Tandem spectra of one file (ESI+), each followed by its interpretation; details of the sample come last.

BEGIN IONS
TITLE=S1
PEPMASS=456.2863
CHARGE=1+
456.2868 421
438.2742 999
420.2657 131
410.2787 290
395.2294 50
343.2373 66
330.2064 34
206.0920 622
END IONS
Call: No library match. Candidate ion formulas, none certain: C26H38N3O4+ 0.84. The first would be C26H37N3O4 as [M+H]+. Under C26H38N3O4+: fragments: 438.2742 C26H36N3O3+, 420.2657 C26H34N3O2+, 410.2787 C25H36N3O2+, 395.2294 C24H31N2O3+, 343.2373 C21H31N2O2+, 206.0920 C10H12N3O2+. Neutral losses: H2O to 438.2742, 2 H2O to 420.2657, CH2O2 to 410.2787. Retention time: 2655 s.

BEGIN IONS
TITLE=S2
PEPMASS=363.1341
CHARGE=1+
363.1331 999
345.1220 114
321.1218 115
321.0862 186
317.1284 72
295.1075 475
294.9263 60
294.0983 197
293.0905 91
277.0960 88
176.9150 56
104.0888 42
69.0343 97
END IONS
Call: Likely formula C21H18N2O4 ([M+H]+, ion C21H19N2O4+). Confidence 0.78. Retention time: 2656 s.
Assigned peaks: 363.1331 = C21H19N2O4+ precursor | 345.1220 = C21H17N2O3+ (H2O lost) | 321.1218 = C19H17N2O3+ (C2H2O lost) | 321.0862 = C18H13N2O4+ (C3H6 lost) | 317.1284 = C20H17N2O2+ (CH2O2 lost) | 295.1075 = C17H15N2O3+ (C4H4O lost) | 293.0905 = C17H13N2O3+ (C4H6O lost) | 277.0960 = C17H13N2O2+ (C4H6O2 lost) | 69.0343 = C4H5O+

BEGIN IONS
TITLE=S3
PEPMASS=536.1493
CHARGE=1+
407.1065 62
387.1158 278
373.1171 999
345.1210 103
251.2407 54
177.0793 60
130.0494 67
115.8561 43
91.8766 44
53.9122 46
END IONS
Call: Best ion formula, uncertain: C27H26N3O7S+. Confidence 0.68. Retention time: 2656 s.
Assigned peaks: 407.1065 = C22H19N2O4S+ | 373.1171 = C22H17N2O4+ | 345.1210 = C21H17N2O3+ | 130.0494 = C5H8NO3+

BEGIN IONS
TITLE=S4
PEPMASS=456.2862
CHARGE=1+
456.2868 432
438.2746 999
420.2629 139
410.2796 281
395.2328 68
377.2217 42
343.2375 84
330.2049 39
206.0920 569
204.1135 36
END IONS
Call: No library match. Candidate ion formulas, none certain: C26H38N3O4+ 0.84. The first would be C26H37N3O4 as [M+H]+. Under C26H38N3O4+: main product ions: 438.2746 C26H36N3O3+, 420.2629 C26H34N3O2+, 410.2796 C25H36N3O2+, 395.2328 C24H31N2O3+, 377.2217 C24H29N2O2+, 343.2375 C21H31N2O2+, 206.0920 C10H12N3O2+. Neutral losses: H2O to 438.2746, 2 H2O to 420.2629, CH2O2 to 410.2796. Retention time: 2657 s.

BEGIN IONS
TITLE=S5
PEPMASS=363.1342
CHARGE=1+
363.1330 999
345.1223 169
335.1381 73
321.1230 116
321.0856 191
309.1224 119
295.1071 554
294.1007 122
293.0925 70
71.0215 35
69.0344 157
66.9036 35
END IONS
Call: Best ion formula, uncertain: C21H19N2O4+. Confidence 0.69. Retention time: 2657 s.
Assigned peaks: 363.1330 = C21H19N2O4+ precursor | 345.1223 = C21H17N2O3+ (H2O lost) | 335.1381 = C20H19N2O3+ (CO lost) | 321.1230 = C19H17N2O3+ (C2H2O lost) | 321.0856 = C18H13N2O4+ (C3H6 lost) | 309.1224 = C18H17N2O3+ (C3H2O lost) | 295.1071 = C17H15N2O3+ (C4H4O lost) | 293.0925 = C17H13N2O3+ (C4H6O lost) | 69.0344 = C4H5O+

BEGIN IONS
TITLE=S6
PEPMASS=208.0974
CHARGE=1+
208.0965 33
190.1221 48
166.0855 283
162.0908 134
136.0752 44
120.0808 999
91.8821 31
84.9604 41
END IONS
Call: [M+H]+ of C11H13NO3; best candidate, uncertain: N-acetylphenylalanine, CC(=O)NC(Cc1ccccc1)C(=O)O. Confidence 0.61. Retention time: 2658 s.
Assigned peaks: 208.0965 = C11H14NO3+ precursor | 166.0855 = C9H12NO2+ (C2H2O lost) | 162.0908 = C10H12NO+ (CH2O2 lost) | 136.0752 = C8H10NO+ (C3H4O2 lost) | 120.0808 = C8H10N+ (C3H4O3 lost)
Candidates for C11H13NO3 [M+H]+, with the chance of each: N-acetylphenylalanine, CC(=O)NC(Cc1ccccc1)C(=O)O (0.61) | other (0.39)

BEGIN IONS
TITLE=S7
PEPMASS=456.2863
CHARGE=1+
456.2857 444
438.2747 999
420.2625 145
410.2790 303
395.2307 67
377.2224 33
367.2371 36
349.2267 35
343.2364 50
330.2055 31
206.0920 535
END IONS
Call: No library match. Candidate ion formulas, none certain: C26H38N3O4+ 0.83. The first would be C26H37N3O4 as [M+H]+. Under C26H38N3O4+: fragment formulas: 438.2747 C26H36N3O3+, 420.2625 C26H34N3O2+, 410.2790 C25H36N3O2+, 395.2307 C24H31N2O3+, 343.2364 C21H31N2O2+, 206.0920 C10H12N3O2+. Neutral losses: H2O to 438.2747, 2 H2O to 420.2625, CH2O2 to 410.2790. Retention time: 2658 s.

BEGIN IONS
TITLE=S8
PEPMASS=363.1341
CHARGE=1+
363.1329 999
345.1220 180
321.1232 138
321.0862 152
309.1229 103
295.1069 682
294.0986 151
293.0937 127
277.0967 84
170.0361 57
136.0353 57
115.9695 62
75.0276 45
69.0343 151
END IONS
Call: Likely formula C21H18N2O4 ([M+H]+, ion C21H19N2O4+). Confidence 0.79. Retention time: 2659 s.
Assigned peaks: 363.1329 = C21H19N2O4+ precursor | 345.1220 = C21H17N2O3+ (H2O lost) | 321.1232 = C19H17N2O3+ (C2H2O lost) | 321.0862 = C18H13N2O4+ (C3H6 lost) | 309.1229 = C18H17N2O3+ (C3H2O lost) | 295.1069 = C17H15N2O3+ (C4H4O lost) | 293.0937 = C17H13N2O3+ (C4H6O lost) | 277.0967 = C17H13N2O2+ (C4H6O2 lost) | 69.0343 = C4H5O+

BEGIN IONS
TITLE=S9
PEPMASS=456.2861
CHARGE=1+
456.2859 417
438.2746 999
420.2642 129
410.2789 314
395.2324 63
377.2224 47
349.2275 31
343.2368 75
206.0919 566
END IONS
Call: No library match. Candidate ion formulas, none certain: C26H38N3O4+ 0.82. The first would be C26H37N3O4 as [M+H]+. Under C26H38N3O4+: assigned ions: 438.2746 C26H36N3O3+, 420.2642 C26H34N3O2+, 410.2789 C25H36N3O2+, 395.2324 C24H31N2O3+, 377.2224 C24H29N2O2+, 343.2368 C21H31N2O2+, 206.0919 C10H12N3O2+. Neutral losses: H2O to 438.2746, 2 H2O to 420.2642, CH2O2 to 410.2789. Retention time: 2660 s.

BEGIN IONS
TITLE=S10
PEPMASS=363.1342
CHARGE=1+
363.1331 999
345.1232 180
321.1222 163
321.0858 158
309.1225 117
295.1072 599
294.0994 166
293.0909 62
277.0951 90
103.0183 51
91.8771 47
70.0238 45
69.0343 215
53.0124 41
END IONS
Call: Likely formula C21H18N2O4 ([M+H]+, ion C21H19N2O4+). Confidence 0.79. Retention time: 2660 s.
Assigned peaks: 363.1331 = C21H19N2O4+ precursor | 345.1232 = C21H17N2O3+ (H2O lost) | 321.1222 = C19H17N2O3+ (C2H2O lost) | 321.0858 = C18H13N2O4+ (C3H6 lost) | 309.1225 = C18H17N2O3+ (C3H2O lost) | 295.1072 = C17H15N2O3+ (C4H4O lost) | 293.0909 = C17H13N2O3+ (C4H6O lost) | 277.0951 = C17H13N2O2+ (C4H6O2 lost) | 69.0343 = C4H5O+ | 53.0124 = C2HN2+

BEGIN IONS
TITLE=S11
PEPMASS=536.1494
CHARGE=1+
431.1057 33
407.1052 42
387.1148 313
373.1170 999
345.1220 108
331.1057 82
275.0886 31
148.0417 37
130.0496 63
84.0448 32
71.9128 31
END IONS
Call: Best ion formula, uncertain: C27H26N3O7S+. Confidence 0.68. Retention time: 2660 s.
Assigned peaks: 407.1052 = C22H19N2O4S+ | 373.1170 = C22H17N2O4+ | 345.1220 = C21H17N2O3+ | 331.1057 = C20H15N2O3+ | 130.0496 = C5H8NO3+

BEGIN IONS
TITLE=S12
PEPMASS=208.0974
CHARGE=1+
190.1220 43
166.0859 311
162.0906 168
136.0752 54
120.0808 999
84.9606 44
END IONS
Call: [M+H]+ of C11H13NO3; best candidate, uncertain: N-acetylphenylalanine, CC(=O)NC(Cc1ccccc1)C(=O)O. Confidence 0.61. Retention time: 2661 s.
Assigned peaks: 166.0859 = C9H12NO2+ (C2H2O lost) | 162.0906 = C10H12NO+ (CH2O2 lost) | 136.0752 = C8H10NO+ (C3H4O2 lost) | 120.0808 = C8H10N+ (C3H4O3 lost)
Candidates for C11H13NO3 [M+H]+, with the chance of each: N-acetylphenylalanine, CC(=O)NC(Cc1ccccc1)C(=O)O (0.61) | other (0.39)

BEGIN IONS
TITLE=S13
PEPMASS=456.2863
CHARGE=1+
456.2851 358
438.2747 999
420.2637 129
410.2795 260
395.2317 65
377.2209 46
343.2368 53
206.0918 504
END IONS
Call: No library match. Candidate ion formulas, none certain: C26H38N3O4+ 0.82. The first would be C26H37N3O4 as [M+H]+. Under C26H38N3O4+: assigned ions: 438.2747 C26H36N3O3+, 420.2637 C26H34N3O2+, 410.2795 C25H36N3O2+, 395.2317 C24H31N2O3+, 377.2209 C24H29N2O2+, 343.2368 C21H31N2O2+, 206.0918 C10H12N3O2+. Neutral losses: H2O to 438.2747, 2 H2O to 420.2637, CH2O2 to 410.2795. Retention time: 2661 s.

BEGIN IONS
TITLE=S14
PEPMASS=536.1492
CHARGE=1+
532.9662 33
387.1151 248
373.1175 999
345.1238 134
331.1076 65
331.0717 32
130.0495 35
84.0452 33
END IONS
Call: Best ion formula, uncertain: C27H26N3O7S+. Confidence 0.68. Retention time: 2662 s.
Assigned peaks: 373.1175 = C22H17N2O4+

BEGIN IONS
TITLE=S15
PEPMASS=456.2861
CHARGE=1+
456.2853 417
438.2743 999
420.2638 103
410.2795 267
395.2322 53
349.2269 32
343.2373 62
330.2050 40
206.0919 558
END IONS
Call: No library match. Candidate ion formulas, none certain: C26H38N3O4+ 0.84. The first would be C26H37N3O4 as [M+H]+. Under C26H38N3O4+: fragments: 438.2743 C26H36N3O3+, 420.2638 C26H34N3O2+, 410.2795 C25H36N3O2+, 395.2322 C24H31N2O3+, 343.2373 C21H31N2O2+, 330.2050 C20H28NO3+, 206.0919 C10H12N3O2+. Neutral losses: H2O to 438.2743, 2 H2O to 420.2638, CH2O2 to 410.2795. Retention time: 2663 s.

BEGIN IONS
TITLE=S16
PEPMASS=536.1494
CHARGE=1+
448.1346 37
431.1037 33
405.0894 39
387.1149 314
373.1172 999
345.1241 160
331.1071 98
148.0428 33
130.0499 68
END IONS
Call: Best ion formula, uncertain: C27H26N3O7S+. Confidence 0.68. Retention time: 2663 s.
Assigned peaks: 373.1172 = C22H17N2O4+ | 331.1071 = C20H15N2O3+ | 130.0499 = C5H8NO3+

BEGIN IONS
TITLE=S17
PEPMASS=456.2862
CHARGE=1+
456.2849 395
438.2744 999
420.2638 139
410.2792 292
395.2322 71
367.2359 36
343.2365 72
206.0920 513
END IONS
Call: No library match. Candidate ion formulas, none certain: C26H38N3O4+ 0.82. The first would be C26H37N3O4 as [M+H]+. Under C26H38N3O4+: peaks explained: 438.2744 C26H36N3O3+, 420.2638 C26H34N3O2+, 410.2792 C25H36N3O2+, 395.2322 C24H31N2O3+, 343.2365 C21H31N2O2+, 206.0920 C10H12N3O2+. Neutral losses: H2O to 438.2744, 2 H2O to 420.2638, CH2O2 to 410.2792. Retention time: 2664 s.

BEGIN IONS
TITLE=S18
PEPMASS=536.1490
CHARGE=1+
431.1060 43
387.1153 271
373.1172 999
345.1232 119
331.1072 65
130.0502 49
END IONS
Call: Best ion formula, uncertain: C27H26N3O7S+. Confidence 0.68. Retention time: 2664 s.
Assigned peaks: 431.1060 = C24H19N2O4S+ | 373.1172 = C22H17N2O4+ | 331.1072 = C20H15N2O3+ | 130.0502 = C5H8NO3+

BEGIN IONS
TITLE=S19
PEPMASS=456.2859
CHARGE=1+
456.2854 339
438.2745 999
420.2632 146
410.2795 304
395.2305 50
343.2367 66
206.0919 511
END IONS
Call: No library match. Candidate ion formulas, none certain: C26H38N3O4+ 0.87. The first would be C26H37N3O4 as [M+H]+. Under C26H38N3O4+: main product ions: 438.2745 C26H36N3O3+, 420.2632 C26H34N3O2+, 410.2795 C25H36N3O2+, 395.2305 C24H31N2O3+, 343.2367 C21H31N2O2+, 206.0919 C10H12N3O2+. Neutral losses: H2O to 438.2745, 2 H2O to 420.2632, CH2O2 to 410.2795. Retention time: 2665 s.

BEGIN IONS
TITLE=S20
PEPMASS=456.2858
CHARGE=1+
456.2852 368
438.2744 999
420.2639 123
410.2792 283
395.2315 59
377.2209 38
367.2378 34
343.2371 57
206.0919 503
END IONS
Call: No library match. Candidate ion formulas, none certain: C26H38N3O4+ 0.85. The first would be C26H37N3O4 as [M+H]+. Under C26H38N3O4+: assigned ions: 438.2744 C26H36N3O3+, 420.2639 C26H34N3O2+, 410.2792 C25H36N3O2+, 395.2315 C24H31N2O3+, 343.2371 C21H31N2O2+, 206.0919 C10H12N3O2+. Neutral losses: H2O to 438.2744, 2 H2O to 420.2639, CH2O2 to 410.2792. Retention time: 2667 s.

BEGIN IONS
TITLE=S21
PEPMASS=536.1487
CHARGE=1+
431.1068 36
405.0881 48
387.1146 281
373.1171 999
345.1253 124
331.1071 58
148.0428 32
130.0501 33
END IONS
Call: Best ion formula, uncertain: C27H26N3O7S+. Confidence 0.68. Retention time: 2667 s.
Assigned peaks: 373.1171 = C22H17N2O4+ | 331.1071 = C20H15N2O3+

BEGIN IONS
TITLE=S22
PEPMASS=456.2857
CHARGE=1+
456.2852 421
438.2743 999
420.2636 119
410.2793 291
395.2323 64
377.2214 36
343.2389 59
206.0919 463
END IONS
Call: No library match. Candidate ion formulas, none certain: C26H38N3O4+ 0.86. The first would be C26H37N3O4 as [M+H]+. Under C26H38N3O4+: fragment formulas: 438.2743 C26H36N3O3+, 420.2636 C26H34N3O2+, 410.2793 C25H36N3O2+, 395.2323 C24H31N2O3+, 343.2389 C21H31N2O2+, 206.0919 C10H12N3O2+. Neutral losses: H2O to 438.2743, 2 H2O to 420.2636, CH2O2 to 410.2793. Retention time: 2668 s.

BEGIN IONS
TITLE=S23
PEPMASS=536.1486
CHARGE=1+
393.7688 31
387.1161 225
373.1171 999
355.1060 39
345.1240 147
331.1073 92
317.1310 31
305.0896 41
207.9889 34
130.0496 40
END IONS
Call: Best ion formula, uncertain: C27H26N3O7S+. Confidence 0.68. Retention time: 2669 s.
Assigned peaks: 373.1171 = C22H17N2O4+ | 331.1073 = C20H15N2O3+ | 305.0896 = C18H13N2O3+

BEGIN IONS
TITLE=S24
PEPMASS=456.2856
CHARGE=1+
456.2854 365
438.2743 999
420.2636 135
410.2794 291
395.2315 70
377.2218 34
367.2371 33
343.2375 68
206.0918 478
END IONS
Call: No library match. Candidate ion formulas, none certain: C26H38N3O4+ 0.82; C22H44NNaO5P+ 0.08. The first would be C26H37N3O4 as [M+H]+. Under C26H38N3O4+: fragments: 438.2743 C26H36N3O3+, 420.2636 C26H34N3O2+, 410.2794 C25H36N3O2+, 395.2315 C24H31N2O3+, 343.2375 C21H31N2O2+, 206.0918 C10H12N3O2+. Neutral losses: H2O to 438.2743, 2 H2O to 420.2636, CH2O2 to 410.2794. Retention time: 2669 s.

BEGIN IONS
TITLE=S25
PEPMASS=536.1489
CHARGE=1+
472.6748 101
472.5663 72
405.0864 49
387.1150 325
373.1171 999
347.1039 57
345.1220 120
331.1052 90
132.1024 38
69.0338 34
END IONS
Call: Best ion formula, uncertain: C27H26N3O7S+. Confidence 0.68. Retention time: 2670 s.
Assigned peaks: 373.1171 = C22H17N2O4+ | 345.1220 = C21H17N2O3+ | 331.1052 = C20H15N2O3+

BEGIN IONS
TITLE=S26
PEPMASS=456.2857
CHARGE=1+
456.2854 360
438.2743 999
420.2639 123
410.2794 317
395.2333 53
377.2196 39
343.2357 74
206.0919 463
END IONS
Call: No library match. Candidate ion formulas, none certain: C26H38N3O4+ 0.84. The first would be C26H37N3O4 as [M+H]+. Under C26H38N3O4+: assigned ions: 438.2743 C26H36N3O3+, 420.2639 C26H34N3O2+, 410.2794 C25H36N3O2+, 395.2333 C24H31N2O3+, 343.2357 C21H31N2O2+, 206.0919 C10H12N3O2+. Neutral losses: H2O to 438.2743, 2 H2O to 420.2639, CH2O2 to 410.2794. Retention time: 2671 s.

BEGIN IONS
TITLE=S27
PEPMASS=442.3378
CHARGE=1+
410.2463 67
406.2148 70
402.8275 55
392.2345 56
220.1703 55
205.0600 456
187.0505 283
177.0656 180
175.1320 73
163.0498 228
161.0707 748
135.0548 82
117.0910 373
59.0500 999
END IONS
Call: [M+NH4]+ of C21H44O8, probably PPG (7), CC(O)COC(C)COC(C)COC(C)COC(C)COC(C)COC(C)CO. Retention time: 2672 s.

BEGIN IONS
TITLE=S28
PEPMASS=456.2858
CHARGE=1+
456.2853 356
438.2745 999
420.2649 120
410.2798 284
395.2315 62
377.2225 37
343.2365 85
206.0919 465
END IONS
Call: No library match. Candidate ion formulas, none certain: C26H38N3O4+ 0.83. The first would be C26H37N3O4 as [M+H]+. Under C26H38N3O4+: peaks explained: 438.2745 C26H36N3O3+, 420.2649 C26H34N3O2+, 410.2798 C25H36N3O2+, 395.2315 C24H31N2O3+, 343.2365 C21H31N2O2+, 206.0919 C10H12N3O2+. Neutral losses: H2O to 438.2745, 2 H2O to 420.2649, CH2O2 to 410.2798. Retention time: 2673 s.

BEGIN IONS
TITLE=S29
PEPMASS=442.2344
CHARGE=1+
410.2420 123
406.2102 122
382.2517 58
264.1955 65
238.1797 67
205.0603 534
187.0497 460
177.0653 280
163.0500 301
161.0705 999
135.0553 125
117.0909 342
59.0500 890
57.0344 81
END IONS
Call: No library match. Candidate ion formulas, none certain: C24H32N3O5+ 0.31. Neutral losses: 2 H2O to 406.2102. Low-mass fragments fit 59.0500 C3H7O+, 57.0344 C3H5O+. Retention time: 2674 s.

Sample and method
Organism or sample type: Streptomyces coelicolor
Acquired on: Diones UltiMate 3000
Study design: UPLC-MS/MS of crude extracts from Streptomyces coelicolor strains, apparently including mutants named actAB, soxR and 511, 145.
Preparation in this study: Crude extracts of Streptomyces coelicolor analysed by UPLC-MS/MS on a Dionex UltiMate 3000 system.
Title: Streptomyces data August 2019
MassIVE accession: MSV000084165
